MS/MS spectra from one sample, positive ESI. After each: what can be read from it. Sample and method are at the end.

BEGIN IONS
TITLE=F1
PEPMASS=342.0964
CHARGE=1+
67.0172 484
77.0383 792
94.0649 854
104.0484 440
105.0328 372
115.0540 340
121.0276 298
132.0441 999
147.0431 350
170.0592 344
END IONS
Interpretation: Small ions: 115.0540 C9H7+, 94.0649 C6H8N+, 77.0383 C6H5+. RT = 432 s

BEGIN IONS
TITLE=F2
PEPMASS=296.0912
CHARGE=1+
67.0179 503 C4H3O+
68.9971 326 C3HO2+
77.0385 238 C6H5+
115.0539 999 C9H7+
142.0641 574 C10H8N+
152.0614 304 C12H8+•
167.0735 276 C12H9N+•
170.0587 331
180.0804 277 C13H10N+
194.0966 303 C14H12N+
END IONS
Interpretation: Ion C17H14NO4+, likely [M+H]+ of C17H13NO4; structure open. Estimated probability 0.73. RT = 415 s

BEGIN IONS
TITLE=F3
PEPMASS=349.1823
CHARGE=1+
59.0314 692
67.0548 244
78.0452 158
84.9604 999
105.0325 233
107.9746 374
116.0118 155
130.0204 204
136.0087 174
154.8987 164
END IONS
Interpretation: Small ions: 67.0548 C5H7+. RT = 165 s

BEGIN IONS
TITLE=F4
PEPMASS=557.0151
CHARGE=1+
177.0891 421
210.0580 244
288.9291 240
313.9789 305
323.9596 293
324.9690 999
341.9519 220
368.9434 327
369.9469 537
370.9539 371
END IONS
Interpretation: Reads as inorganic or metal-containing ion. Estimated probability 0.65. RT = 344 s

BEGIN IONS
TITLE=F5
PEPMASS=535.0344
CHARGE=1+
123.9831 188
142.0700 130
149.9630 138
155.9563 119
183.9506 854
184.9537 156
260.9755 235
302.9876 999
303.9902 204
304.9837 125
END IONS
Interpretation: Reads as inorganic or metal-containing ion. Estimated probability 0.80. RT = 350 s

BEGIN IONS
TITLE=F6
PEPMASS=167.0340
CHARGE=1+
51.0224 198 C4H3+
55.0177 186 C3H3O+
55.9342 806
56.9636 101
65.0382 999 C5H5+
66.0413 87
68.9970 682 C3HO2+
71.0119 108 C3H3O2+
71.9285 106
72.9370 171
END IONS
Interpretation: Ion C8H7O4+, likely [M+H]+ of C8H6O4; structure open. Estimated probability 0.88. RT = 162 s.
Chance of each structure for C8H6O4 [M+H]+: Piperonylic Acid, O=C(O)c1ccc2c(c1)OCO2 (0.30) | 4,5-dihydroxy-3H-2-benzofuran-1-one, O=C1OCc2c1ccc(O)c2O (0.04) | not listed (0.66)

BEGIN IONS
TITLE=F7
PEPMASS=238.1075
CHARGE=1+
65.0389 391 C5H5+
67.0172 999 C4H3O+
68.9964 395 C3HO2+
77.0384 278 C6H5+
79.0539 407 C6H7+
91.0533 538 C7H7+
95.0477 329
128.0612 246 C10H8+•
130.0644 245 C9H8N+
154.0648 234 C11H8N+
END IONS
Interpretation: Ion C12H16NO4+, likely [M+H]+ of C12H15NO4; structure open. Estimated probability 0.78. RT = 218 s

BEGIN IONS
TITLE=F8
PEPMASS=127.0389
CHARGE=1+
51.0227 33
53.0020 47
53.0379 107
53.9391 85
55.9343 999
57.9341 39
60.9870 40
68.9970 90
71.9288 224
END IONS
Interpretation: Ion formula C6H7O3+; adduct and structure open. Much of the strong signal is not assigned to this ion. RT = 44 s

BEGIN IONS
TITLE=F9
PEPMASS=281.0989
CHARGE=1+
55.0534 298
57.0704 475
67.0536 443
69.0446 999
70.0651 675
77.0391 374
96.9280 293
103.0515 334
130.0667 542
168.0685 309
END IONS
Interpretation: Small ions: 77.0391 C6H5+, 70.0651 C4H8N+, 69.0446 C3H5N2+, 67.0536 C5H7+, 57.0704 C4H9+, 55.0534 C4H7+. Commonly read as 70.0651 (proline immonium), though other structures fit. RT = 372 s

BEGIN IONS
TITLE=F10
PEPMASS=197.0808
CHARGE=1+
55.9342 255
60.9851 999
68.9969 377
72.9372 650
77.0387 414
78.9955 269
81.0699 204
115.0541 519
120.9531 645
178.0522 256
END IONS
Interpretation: Small ions: 81.0699 C6H9+, 77.0387 C6H5+. RT = 396 s

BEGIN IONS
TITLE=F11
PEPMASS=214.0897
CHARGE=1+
55.0537 245 C4H7+
58.9949 229 C2H3S+
65.0386 999 C5H5+
70.9949 155 C3H3S+
85.0096 81 C4H5S+
97.0100 51 C5H5S+
99.0254 99 C5H7S+
112.0205 181 C5H6NS+
113.0296 150
126.0369 232 C6H8NS+
END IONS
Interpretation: Ion C10H16NO2S+, likely [M+H]+ of C10H15NO2S; structure open. Likely class: Azoles. Estimated probability 0.89. RT = 367 s.
Chance of each structure for C10H15NO2S [M+H]+: 2-(4-Methylthiazol-5-yl)ethyl butyrate, CCCC(=O)OCCc1scnc1C (0.47) | 2-(4-methyl-1,3-thiazol-5-yl)ethyl 2-methylpropanoate, Cc1ncsc1CCOC(=O)C(C)C (0.12) | 2-(5-methyl-1,3-thiazol-4-yl)ethyl 2-methylpropanoate, Cc1scnc1CCOC(=O)C(C)C (0.04) | 3-[2-(4-methyl-1,3-thiazol-5-yl)ethoxy]butan-2-one, CC(=O)C(C)OCCc1scnc1C (0.04) | not listed (0.33)

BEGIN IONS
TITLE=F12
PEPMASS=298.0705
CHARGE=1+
67.0175 367 C4H3O+
68.9972 224 C3HO2+
116.0489 999 C8H6N+
130.0645 581 C9H8N+
151.0541 755 C12H7+
154.0650 235 C11H8N+
178.0643 477 C13H8N+
179.0492 718 C13H7O+
206.0593 233 C14H8NO+
207.0448 272
END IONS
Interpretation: Best ion formula, uncertain: C16H12NO5+. Estimated probability 0.63. RT = 334 s.
Chance of each structure for C16H11NO5 [M+H]+: N#CC(=Cc1ccc(O)c(O)c1)C(=O)c1ccc(O)c(O)c1 (0.20) | CC1=NOC(=O)C1=Cc1ccc(-c2cccc(C(=O)O)c2)o1 (0.10) | not listed (0.70)

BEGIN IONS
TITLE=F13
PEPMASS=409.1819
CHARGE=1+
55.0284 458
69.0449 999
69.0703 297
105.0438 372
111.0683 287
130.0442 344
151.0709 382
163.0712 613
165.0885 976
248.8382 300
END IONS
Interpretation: Small ions: 69.0703 C5H9+, 69.0449 C3H5N2+, 55.0284 C2H3N2+. RT = 310 s

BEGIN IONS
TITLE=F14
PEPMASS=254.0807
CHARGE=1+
55.0175 192 C3H3O+
68.9969 755 C3HO2+
115.0543 999 C9H7+
116.0542 145
129.0705 157 C10H9+
130.0644 193 C9H8N+
142.0647 167 C10H8N+
143.0721 232 C10H9N+•
167.0710 253
170.0616 152
END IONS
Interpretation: Ion C15H12NO3+, likely [M+H]+ of C15H11NO3; structure open. Estimated probability 0.83. RT = 264 s

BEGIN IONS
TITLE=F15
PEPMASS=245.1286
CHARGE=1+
55.9340 45
57.0198 80
70.0653 999 C4H8N+
71.0671 76
77.0386 146 C6H5+
91.0545 73 C7H7+
93.0701 48 C7H9+
98.0595 130 C5H8NO+
103.0538 197 C8H7+
120.0808 70 C8H10N+
END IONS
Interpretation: [M+H]+ of C14H16N2O2; a weak lead is cyclo(L-Phe-D-Pro), O=C1NC(Cc2ccccc2)C(=O)N2CCCC12 or something close to it. Estimated probability 0.67. RT = 242 s.
Chance of each structure for C14H16N2O2 [M+H]+: cyclo(L-Phe-D-Pro), O=C1NC(Cc2ccccc2)C(=O)N2CCCC12 (0.67) | not listed (0.33)

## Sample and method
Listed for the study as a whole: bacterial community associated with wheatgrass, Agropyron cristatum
Acquired on: Agilent iFunnel 6550 Q-ToF LC/MS System
Preparation in this study: Agilent Eclipse C18 column (1.8 um, 2.1x50 mm), water/acetonitrile gradient with 0.1% formic acid, 2-98% in 18 min, 0.4 mL/min; Agilent 6550 Q-ToF, positive mode MS/MS.
Study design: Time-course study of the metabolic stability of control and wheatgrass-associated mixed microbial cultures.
Material: mixed microbial culture
Title: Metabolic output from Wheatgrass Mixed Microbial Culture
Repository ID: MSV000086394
